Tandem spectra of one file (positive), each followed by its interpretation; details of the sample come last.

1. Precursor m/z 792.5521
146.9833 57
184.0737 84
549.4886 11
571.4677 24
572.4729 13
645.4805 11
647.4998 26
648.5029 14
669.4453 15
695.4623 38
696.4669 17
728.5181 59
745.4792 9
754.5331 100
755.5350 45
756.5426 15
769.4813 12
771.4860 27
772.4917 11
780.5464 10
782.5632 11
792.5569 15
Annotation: Tentative composition C45H79NO8P+. Confidence 0.77. It comes off at 12.2 min.
Peak formulas, by exact mass: 792.5569 precursor; 754.5331 C42H77NO8P+ (loss of C3H2); 695.4623 C39H68O8P+ (loss of C6H11N); 669.4453 C37H66O8P+; 549.4886 C35H65O4+; 184.0737 C5H15NO4P+; 146.9833 C4H4O4P+

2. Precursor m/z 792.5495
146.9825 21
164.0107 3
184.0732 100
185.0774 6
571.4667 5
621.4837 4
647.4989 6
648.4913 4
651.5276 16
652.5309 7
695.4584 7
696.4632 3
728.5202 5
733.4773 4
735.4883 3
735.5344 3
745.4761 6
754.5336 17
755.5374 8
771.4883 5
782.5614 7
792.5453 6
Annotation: Tentative composition C45H79NO8P+. Likely class: Glycerophospholipids. Confidence 0.84. It comes off at 12.2 min.
Peak formulas, by exact mass: 754.5336 C42H77NO8P+ (loss of C3H2); 733.4773 C42H70O8P+ (loss of C3H9N); 728.5202 C40H75NO8P+ (loss of C5H4); 695.4584 C39H68O8P+ (loss of C6H11N); 184.0732 C5H15NO4P+

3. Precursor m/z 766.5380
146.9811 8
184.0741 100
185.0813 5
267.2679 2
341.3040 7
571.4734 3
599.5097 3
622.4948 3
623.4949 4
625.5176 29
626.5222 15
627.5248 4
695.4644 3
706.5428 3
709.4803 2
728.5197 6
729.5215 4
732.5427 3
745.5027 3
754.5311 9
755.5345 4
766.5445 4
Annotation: Ion formula C43H77NO8P+; adduct and structure open. Likely class: Glycerophospholipids. This scan alone may not settle the call. Confidence 0.93. It comes off at 12.4 min.
Peak formulas, by exact mass: 766.5445 precursor; 728.5197 C40H75NO8P+ (loss of C3H2); 341.3040 C21H41O3+; 185.0813 C9H13O4+

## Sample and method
Source given for the study: animalia
Mass spectrometer: maXis
Preparation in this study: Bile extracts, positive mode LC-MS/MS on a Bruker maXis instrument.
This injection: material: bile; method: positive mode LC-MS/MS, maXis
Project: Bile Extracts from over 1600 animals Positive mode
Keywords: Bile Acids, Animals, Bile Salts
